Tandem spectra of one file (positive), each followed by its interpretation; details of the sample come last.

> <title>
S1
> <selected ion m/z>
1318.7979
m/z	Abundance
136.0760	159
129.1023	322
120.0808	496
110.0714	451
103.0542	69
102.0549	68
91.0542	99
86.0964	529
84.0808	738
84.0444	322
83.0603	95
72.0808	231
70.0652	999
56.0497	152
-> By mass alone: 136.0760 C8H10NO+, 129.1023 C6H13N2O+, 120.0808 C8H10N+, 110.0714 C5H8N3+, 103.0542 C8H7+, 102.0549 C4H8NO2+, 91.0542 C7H7+, 86.0964 C5H12N+, 84.0808 C5H10N+, 84.0444 C4H6NO+, 83.0603 C4H7N2+, 72.0808 C4H10N+, 70.0652 C4H8N+, 56.0497 C3H6N+. Possible markers: 136.0760 (tyrosine immonium), 120.0808 (phenylalanine immonium), 110.0714 (histidine immonium). RT 308 s.

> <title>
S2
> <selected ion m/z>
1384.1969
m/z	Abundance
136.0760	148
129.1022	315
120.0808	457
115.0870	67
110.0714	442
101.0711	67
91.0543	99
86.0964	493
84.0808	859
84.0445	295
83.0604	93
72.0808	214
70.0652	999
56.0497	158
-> By mass alone: 136.0760 C8H10NO+, 129.1022 C6H13N2O+, 120.0808 C8H10N+, 115.0870 C5H11N2O+, 110.0714 C5H8N3+, 101.0711 C4H9N2O+, 91.0543 C7H7+, 86.0964 C5H12N+, 84.0808 C5H10N+, 84.0445 C4H6NO+, 83.0604 C4H7N2+, 72.0808 C4H10N+, 70.0652 C4H8N+, 56.0497 C3H6N+. Possible markers: 120.0808 (phenylalanine immonium), 110.0714 (histidine immonium), 86.0964 (leucine or isoleucine immonium). RT 309 s.

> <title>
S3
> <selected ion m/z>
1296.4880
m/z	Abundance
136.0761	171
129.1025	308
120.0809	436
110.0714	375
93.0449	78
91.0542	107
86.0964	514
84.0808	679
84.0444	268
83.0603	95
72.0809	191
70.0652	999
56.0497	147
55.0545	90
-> By mass alone: 136.0761 C8H10NO+, 129.1025 C6H13N2O+, 120.0809 C8H10N+, 110.0714 C5H8N3+, 93.0449 C5H5N2+, 91.0542 C7H7+, 86.0964 C5H12N+, 84.0808 C5H10N+, 84.0444 C4H6NO+, 83.0603 C4H7N2+, 72.0809 C4H10N+, 70.0652 C4H8N+, 56.0497 C3H6N+, 55.0545 C4H7+. Possible markers: 136.0761 (tyrosine immonium), 120.0809 (phenylalanine immonium), 110.0714 (histidine immonium). RT 309 s.

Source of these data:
Organism or sample type: Mus musculus
MS platform: Q Exactive
Run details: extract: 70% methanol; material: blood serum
Title: BAAT knockout mouse metabolome
